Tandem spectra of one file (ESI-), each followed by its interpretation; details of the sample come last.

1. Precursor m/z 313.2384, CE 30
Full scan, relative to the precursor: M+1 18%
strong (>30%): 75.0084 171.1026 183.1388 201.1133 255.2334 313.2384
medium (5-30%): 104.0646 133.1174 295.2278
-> Likely the lipid FA 18:1;O2 (C18H34O4, [M-H]-). Estimated probability 0.76. Elutes at 14.7 min.
Fragment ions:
- 313.2384 = C18H33O4- (precursor)
- 295.2278 = C18H31O3- (loss of H2O)
- 255.2334 = C16H31O2- (loss of C2H2O2)
- 201.1133 = C10H17O4-
- 183.1388 = C11H19O2-
- 171.1026 = C9H15O3-
- 75.0084 = C2H3O3-

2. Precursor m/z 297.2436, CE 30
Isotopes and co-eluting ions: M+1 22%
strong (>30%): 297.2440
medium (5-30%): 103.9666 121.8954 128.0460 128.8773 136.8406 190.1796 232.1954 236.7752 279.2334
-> Tentative composition C18H33O3-. Elutes at 14.6 min.

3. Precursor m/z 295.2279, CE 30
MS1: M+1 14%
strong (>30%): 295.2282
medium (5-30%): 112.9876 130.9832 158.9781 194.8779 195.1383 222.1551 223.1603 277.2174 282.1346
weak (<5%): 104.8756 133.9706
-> Composition C18H31O3-; not identified further. Elutes at 14.7 min.

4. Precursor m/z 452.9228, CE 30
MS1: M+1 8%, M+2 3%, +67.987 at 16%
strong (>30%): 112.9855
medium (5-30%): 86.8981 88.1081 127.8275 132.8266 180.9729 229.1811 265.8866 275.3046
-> Likely inorganic or metal-containing ion. Estimated probability 0.65. Elutes at 14.6 min.

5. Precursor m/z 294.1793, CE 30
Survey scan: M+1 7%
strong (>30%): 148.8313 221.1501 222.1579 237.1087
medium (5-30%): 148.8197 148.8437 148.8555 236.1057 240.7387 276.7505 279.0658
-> Composition C17H25O4-; not identified further. What was isolated is the M+1 isotope of that ion. Elutes at 14.7 min.

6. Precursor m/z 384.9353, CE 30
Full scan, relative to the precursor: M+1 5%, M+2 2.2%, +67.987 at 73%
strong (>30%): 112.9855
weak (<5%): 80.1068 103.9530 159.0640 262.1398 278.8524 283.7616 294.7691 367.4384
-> Likely inorganic or metal-containing ion. Estimated probability 0.65. Elutes at 14.6 min.

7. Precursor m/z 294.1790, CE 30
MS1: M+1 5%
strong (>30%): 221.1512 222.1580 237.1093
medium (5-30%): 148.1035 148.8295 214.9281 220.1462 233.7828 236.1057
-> Composition C17H25O4-; not identified further. What was isolated is the M+1 isotope of that ion. Elutes at 14.6 min.

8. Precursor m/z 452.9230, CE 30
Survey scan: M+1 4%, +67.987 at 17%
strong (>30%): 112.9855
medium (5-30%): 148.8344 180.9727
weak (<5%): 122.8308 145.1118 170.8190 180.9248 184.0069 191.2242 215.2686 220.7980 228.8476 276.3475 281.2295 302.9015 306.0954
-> Likely salt cluster ion: C7H7O14Na6-. Estimated probability 0.96. Elutes at 14.6 min.

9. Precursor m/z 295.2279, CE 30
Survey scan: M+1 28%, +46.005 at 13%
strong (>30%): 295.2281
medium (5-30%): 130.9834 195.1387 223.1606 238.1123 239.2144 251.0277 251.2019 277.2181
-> Composition C18H31O3-; not identified further. Elutes at 14.6 min.

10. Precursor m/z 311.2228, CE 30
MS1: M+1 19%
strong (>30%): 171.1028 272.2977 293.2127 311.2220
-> Tentatively the lipid FA 18:2;O2 (C18H32O4, [M-H]-). Estimated probability 0.52. Elutes at 14.7 min.
Fragment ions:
- 311.2220 = C18H31O4- (precursor)
- 293.2127 = C18H29O3- (loss of H2O)
- 171.1028 = C9H15O3-

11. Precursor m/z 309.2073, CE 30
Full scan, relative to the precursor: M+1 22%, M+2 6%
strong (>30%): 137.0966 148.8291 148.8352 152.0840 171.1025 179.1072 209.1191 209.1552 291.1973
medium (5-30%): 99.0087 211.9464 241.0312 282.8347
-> Composition C18H29O4-; not identified further. This scan alone may not settle the call. Estimated probability 0.95. Elutes at 14.6 min.
Fragment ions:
- 291.1973 = C18H27O3- (loss of H2O)
- 209.1552 = C13H21O2-
- 209.1191 = C12H17O3-
- 179.1072 = C11H15O2-
- 171.1025 = C9H15O3-
- 152.0840 = C9H12O2-•
- 137.0966 = C9H13O-
- 99.0087 = C4H3O3-

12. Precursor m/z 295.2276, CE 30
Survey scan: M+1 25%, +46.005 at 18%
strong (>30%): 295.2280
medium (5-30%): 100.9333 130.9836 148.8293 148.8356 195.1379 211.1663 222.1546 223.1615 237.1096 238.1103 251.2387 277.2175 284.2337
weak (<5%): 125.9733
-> Composition C18H31O3-; not identified further. Elutes at 14.5 min.

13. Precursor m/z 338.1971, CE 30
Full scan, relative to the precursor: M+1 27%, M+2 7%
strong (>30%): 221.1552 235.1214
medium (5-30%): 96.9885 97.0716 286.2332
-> Tentative composition C18H28NO5-. This scan alone may not settle the call. Estimated probability 0.73. Elutes at 14.5 min.
Fragment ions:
- 235.1214 = C13H17NO3-•
- 221.1552 = C14H21O2-

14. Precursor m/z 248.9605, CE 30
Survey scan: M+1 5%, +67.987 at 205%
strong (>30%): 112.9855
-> Likely inorganic or metal-containing ion. This scan alone may not settle the call. Estimated probability 0.78. Elutes at 14.7 min.

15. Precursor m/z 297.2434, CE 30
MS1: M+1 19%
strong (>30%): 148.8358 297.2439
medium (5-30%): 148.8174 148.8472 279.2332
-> Likely inorganic or metal-containing ion. Estimated probability 0.80. Elutes at 14.7 min.

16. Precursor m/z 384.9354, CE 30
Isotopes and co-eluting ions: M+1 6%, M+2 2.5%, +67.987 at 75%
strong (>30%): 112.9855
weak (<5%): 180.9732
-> Likely inorganic or metal-containing ion. Estimated probability 0.65. Elutes at 14.6 min.

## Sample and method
Sample origin: Helicoverpa armigera
Instrument: Thermo Fusion Tribrid Orbitrap
Material: whole larvae
Method: negative mode
Treatment: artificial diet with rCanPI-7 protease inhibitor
Medium: artificial diet
Time: mid response (12-24 h)
Sample metadata: sample source: Mid
Project: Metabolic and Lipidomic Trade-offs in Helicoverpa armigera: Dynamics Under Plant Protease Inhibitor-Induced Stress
